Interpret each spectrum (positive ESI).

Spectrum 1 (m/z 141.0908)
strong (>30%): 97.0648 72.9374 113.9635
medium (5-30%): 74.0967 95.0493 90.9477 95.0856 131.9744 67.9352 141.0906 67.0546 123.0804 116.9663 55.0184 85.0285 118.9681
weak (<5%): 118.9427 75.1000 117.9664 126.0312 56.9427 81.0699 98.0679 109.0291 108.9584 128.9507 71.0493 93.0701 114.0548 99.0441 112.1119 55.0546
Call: The ion is C8H13O2+. RT = 60 s

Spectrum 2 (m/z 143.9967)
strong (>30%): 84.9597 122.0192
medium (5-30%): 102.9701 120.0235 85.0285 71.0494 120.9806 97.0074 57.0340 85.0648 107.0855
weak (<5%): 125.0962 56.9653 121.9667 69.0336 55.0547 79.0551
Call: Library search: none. Formula: undetermined. RT = 61 s

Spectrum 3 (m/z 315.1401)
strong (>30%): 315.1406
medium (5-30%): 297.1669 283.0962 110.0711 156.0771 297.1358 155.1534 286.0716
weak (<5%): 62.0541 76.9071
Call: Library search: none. Formula: undetermined. Fragments with one fitting formula: 156.0771 C6H10N3O2+, 110.0711 C5H8N3+. Commonly read as 110.0711 (histidine immonium), though other structures fit. RT = 64 s

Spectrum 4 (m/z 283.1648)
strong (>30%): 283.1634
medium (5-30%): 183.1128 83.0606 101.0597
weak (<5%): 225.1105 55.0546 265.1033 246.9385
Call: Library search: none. Tentative formulas, best first: C14H23N2O4+ 0.85. Top candidate: [M+H]+ of C14H22N2O4. Under C14H23N2O4+: assigned ions: 183.1128 C9H15N2O2+, 101.0597 C5H9O2+, 83.0606 C4H7N2+, 55.0546 C4H7+. RT = 57 s

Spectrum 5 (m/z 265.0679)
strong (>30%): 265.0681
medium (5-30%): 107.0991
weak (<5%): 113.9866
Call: The ion is C11H14NaO6+. Another ion of the same compound would help confirm this. RT = 66 s

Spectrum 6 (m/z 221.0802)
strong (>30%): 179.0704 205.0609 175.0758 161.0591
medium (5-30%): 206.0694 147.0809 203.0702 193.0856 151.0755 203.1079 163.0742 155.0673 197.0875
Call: The ion is C12H13O4+. A better scan would help confirm this. RT = 63 s.
Peaks:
- 147.0809 C10H11O+ loss of C2H2O3
- 151.0755 C9H11O2+ loss of C3H2O2
- 161.0591 C10H9O2+ loss of C2H4O2
- 175.0758 C11H11O2+ loss of CH2O2
- 179.0704 C10H11O3+ loss of C2H2O
- 193.0856 C11H13O3+ loss of CO
- 203.0702 C12H11O3+ loss of H2O

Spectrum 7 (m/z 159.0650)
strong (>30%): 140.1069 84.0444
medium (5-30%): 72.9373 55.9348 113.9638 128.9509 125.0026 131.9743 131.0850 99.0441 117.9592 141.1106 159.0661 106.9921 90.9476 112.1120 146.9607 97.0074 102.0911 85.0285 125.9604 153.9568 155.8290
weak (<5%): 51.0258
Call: Tentative composition C7H11O4+. Another ion of the same compound would help confirm this. Some main peaks are unassigned, so the spectrum may be mixed. RT = 60 s

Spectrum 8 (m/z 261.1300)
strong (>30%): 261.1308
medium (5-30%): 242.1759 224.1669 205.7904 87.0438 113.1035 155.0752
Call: The ion is C10H22NaO6+. Another ion of the same compound would help confirm this. RT = 56 s

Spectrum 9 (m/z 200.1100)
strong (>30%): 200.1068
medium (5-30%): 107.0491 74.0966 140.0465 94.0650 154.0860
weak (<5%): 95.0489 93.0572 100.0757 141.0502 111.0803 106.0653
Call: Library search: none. Formula: undetermined. Fragments with one fitting formula: 111.0803 C7H11O+, 100.0757 C5H10NO+, 95.0489 C6H7O+, 94.0650 C6H8N+, 74.0966 C4H12N+. RT = 58 s

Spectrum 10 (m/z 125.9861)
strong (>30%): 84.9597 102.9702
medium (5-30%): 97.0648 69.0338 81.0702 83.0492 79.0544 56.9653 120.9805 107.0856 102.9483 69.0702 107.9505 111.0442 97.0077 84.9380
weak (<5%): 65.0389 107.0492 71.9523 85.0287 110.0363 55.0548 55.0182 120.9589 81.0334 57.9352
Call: Likely calcium adduct ion: CaC3H4NO2+. A better scan would help confirm this. RT = 63 s

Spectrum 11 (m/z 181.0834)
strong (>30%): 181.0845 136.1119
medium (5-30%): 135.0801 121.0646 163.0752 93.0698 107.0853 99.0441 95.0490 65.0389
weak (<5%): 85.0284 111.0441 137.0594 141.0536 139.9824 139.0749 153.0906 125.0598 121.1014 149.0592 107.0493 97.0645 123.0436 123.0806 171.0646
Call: Tentative composition C8H14NaO3+. This spectrum alone may not be enough to confirm it. RT = 65 s

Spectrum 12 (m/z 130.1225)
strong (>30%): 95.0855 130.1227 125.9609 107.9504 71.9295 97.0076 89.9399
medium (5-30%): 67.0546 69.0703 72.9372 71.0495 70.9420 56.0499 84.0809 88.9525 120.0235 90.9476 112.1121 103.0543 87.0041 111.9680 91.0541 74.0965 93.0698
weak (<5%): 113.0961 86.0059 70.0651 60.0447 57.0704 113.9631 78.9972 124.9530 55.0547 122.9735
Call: Likely formula C7H15NO ([M+H]+, ion C7H16NO+). RT = 68 s

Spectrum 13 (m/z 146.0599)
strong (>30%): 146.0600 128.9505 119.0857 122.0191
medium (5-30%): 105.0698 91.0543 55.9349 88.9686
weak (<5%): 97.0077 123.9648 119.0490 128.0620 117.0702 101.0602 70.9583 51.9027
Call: The ion is C9H8NO+. A better scan would help confirm this. RT = 66 s

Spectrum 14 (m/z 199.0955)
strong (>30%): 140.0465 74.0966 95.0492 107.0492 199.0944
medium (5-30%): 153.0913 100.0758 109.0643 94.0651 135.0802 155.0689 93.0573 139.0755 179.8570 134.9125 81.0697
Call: Tentative composition C10H15O4+. Another ion of the same compound would help confirm this. RT = 62 s.
Peaks:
- 81.0697 C6H9+
- 95.0492 C6H7O+
- 107.0492 C7H7O+ loss of C3H8O3
- 109.0643 C7H9O+ loss of C3H6O3
- 139.0755 C8H11O2+ loss of C2H4O2
- 140.0465 C7H8O3+•
- 153.0913 C9H13O2+ loss of CH2O2
- 199.0944 precursor

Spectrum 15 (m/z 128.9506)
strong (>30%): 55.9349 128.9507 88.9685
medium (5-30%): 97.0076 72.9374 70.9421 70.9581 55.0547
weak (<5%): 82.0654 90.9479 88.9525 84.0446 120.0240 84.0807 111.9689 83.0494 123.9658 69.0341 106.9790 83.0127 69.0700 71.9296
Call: Reads as inorganic or metal-containing ion. RT = 60 s

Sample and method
Organism: Homo sapiens
MS platform: Q Exactive
Sample: treatment: sleep restriction/sleep loss; time: visit 1; extract: ethanol-water (9:1); method: C18 reverse phase, positive mode, Q Exactive; material: stool
Project: ONR Primary - Stool
